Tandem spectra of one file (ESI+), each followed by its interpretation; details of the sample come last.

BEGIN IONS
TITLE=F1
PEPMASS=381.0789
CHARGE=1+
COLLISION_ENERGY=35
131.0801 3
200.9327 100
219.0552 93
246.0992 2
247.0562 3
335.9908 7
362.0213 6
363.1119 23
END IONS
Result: Tentative formulas, best first: C13H23N2O5P2S+ (59% of fragment height). Retention 15.4 min.

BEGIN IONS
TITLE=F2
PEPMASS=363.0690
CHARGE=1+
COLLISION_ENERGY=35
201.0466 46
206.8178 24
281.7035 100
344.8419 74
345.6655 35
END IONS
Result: Reads as inorganic or metal-containing ion. Retention 13.1 min.

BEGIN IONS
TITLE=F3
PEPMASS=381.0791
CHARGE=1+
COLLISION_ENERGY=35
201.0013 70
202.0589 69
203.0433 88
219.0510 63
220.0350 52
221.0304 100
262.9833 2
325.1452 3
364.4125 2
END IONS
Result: Tentative formulas, best first: C11H18N4O9P+ (86% of fragment height). Retention 13.3 min.

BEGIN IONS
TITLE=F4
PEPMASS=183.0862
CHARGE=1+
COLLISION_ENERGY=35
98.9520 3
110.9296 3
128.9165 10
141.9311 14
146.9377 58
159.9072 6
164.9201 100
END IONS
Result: Ion formula probably C6H15O6+. This scan alone may not settle the call. Much of the strong signal is not assigned to this ion. Retention 16.7 min.

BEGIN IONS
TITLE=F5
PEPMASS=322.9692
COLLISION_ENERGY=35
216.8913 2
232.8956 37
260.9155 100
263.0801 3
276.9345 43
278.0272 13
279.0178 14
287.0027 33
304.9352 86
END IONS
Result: Reads as inorganic or metal-containing ion. Retention 16.8 min.

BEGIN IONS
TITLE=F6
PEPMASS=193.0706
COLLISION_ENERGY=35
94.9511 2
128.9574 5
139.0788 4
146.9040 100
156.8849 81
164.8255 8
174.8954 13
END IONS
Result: Ion formula probably C7H13O6+. This scan alone may not settle the call. Much of the strong signal is not assigned to this ion. Retention 13.4 min.

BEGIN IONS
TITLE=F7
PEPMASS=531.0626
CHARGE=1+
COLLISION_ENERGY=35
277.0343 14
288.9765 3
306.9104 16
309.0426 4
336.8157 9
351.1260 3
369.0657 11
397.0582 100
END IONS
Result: Tentative formulas, best first: C12H25N2O17P2+ (84% of fragment height). Retention 16.8 min.

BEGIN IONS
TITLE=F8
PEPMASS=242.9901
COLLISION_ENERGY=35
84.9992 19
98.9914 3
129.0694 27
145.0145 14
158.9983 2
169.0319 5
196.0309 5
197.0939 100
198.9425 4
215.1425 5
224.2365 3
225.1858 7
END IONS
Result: Losses from the precursor: H3PO4 to 145.0145. Retention 14.6 min.

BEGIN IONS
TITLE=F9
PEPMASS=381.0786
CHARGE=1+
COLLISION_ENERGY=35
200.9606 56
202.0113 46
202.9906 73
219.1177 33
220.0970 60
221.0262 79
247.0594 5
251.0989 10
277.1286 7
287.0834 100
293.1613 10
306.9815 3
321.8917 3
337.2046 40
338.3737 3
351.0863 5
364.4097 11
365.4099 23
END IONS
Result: Tentative formulas, best first: C13H21N2O7S2+ (65% of fragment height). Retention 13.5 min.

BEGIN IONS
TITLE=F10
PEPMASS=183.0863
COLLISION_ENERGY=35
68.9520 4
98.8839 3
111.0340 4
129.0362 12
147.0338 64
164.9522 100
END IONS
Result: Ion formula probably C6H15O6+. Much of the strong signal is not assigned to this ion. Retention 12.6 min.

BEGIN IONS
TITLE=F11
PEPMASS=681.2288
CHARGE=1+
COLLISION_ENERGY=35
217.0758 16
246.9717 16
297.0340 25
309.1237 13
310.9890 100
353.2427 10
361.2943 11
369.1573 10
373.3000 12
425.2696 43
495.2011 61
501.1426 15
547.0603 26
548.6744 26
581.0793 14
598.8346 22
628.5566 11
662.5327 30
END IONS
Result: Tentative formulas, best first: C26H41N4O15S+ (70% of fragment height). Retention 14.0 min.

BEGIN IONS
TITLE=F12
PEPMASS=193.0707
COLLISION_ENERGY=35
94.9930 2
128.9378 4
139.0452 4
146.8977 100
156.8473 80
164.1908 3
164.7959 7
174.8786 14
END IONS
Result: Ion formula probably C7H13O6+. This scan alone may not settle the call. Much of the strong signal is not assigned to this ion. Retention 13.3 min.

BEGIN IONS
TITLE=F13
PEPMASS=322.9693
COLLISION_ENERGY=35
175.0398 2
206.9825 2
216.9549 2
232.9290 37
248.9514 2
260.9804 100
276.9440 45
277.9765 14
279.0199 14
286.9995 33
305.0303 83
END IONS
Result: Reads as inorganic or metal-containing ion. Retention 16.8 min.

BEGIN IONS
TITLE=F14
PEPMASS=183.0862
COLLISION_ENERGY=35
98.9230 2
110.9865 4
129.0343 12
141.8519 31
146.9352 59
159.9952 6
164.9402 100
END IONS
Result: Ion formula probably C6H15O6+. This scan alone may not settle the call. Much of the strong signal is not assigned to this ion. Retention 17.2 min.

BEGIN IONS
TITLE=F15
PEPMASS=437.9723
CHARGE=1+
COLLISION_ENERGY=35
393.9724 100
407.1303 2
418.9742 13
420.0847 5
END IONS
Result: Reads as inorganic or metal-containing ion. Retention 15.0 min.

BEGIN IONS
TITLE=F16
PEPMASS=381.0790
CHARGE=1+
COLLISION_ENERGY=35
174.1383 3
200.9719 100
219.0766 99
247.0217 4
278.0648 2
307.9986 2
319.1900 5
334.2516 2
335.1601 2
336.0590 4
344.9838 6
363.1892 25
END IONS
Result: Tentative formulas, best first: C13H23N2O5P2S+ (59% of fragment height). Retention 15.8 min.

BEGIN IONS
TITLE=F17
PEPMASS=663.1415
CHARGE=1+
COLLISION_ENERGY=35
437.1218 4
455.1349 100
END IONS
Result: Tentative formulas, best first: C37H28O10P+ (85% of fragment height). Retention 16.1 min.

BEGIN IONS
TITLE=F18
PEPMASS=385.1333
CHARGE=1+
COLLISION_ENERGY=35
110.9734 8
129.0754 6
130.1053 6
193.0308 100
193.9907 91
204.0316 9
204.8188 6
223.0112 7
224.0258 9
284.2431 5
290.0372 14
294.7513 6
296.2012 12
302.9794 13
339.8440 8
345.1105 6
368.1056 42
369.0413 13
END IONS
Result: Tentative formulas, best first: C13H22N4NaO8+ (56% of fragment height); C19H21N4O3S+ (49% of fragment height). Retention 13.5 min.

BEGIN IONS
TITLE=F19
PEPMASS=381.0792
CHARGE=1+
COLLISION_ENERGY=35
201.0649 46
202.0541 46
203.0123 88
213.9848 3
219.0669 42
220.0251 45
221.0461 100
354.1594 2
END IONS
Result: Not annotated. Retention 13.2 min.

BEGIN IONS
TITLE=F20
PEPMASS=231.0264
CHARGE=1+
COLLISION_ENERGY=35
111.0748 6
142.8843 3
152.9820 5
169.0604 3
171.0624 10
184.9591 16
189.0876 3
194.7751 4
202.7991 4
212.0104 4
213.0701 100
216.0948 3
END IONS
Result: Ion formula probably C7H12KO6+. Another ion of the same compound would help confirm this. Much of the strong signal is not assigned to this ion. Retention 13.5 min.

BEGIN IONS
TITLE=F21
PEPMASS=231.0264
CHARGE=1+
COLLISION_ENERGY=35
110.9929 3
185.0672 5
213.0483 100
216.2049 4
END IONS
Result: Ion formula probably C7H12KO6+. Another ion of the same compound would help confirm this. Much of the strong signal is not assigned to this ion. Retention 13.5 min.

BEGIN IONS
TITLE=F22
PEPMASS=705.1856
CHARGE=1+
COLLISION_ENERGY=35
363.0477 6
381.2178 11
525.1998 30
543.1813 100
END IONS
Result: Tentative formulas, best first: C40H34O10P+ (100% of fragment height). Retention 13.1 min.

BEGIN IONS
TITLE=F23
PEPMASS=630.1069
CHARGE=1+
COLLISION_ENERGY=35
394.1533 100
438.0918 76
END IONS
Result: Tentative formulas, best first: C20H30N3O16P2+ (84% of fragment height). Retention 13.5 min.

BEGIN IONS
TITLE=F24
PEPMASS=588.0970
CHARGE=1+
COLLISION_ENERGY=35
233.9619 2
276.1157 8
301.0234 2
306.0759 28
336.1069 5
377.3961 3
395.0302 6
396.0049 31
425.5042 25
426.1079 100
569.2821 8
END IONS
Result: Tentative formulas, best first: C18H28N3O15P2+ (72% of fragment height). Retention 13.5 min.

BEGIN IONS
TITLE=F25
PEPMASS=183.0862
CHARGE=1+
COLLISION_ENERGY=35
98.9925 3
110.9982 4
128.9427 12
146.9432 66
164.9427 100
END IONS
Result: Ion formula probably C6H15O6+. Much of the strong signal is not assigned to this ion. Retention 12.6 min.

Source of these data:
Listed for the study as a whole: Petroselinum crispum, blank sample
MS platform: LTQ-FT (Thermo Fisher Scientific)
Sample metadata: organism: Petroselinum crispum; cultivar: Paramount; treatment: cultivation shelf grown, 15N labeled; tissue: shoot
Project: LC-MS analysis of parsley
Accession: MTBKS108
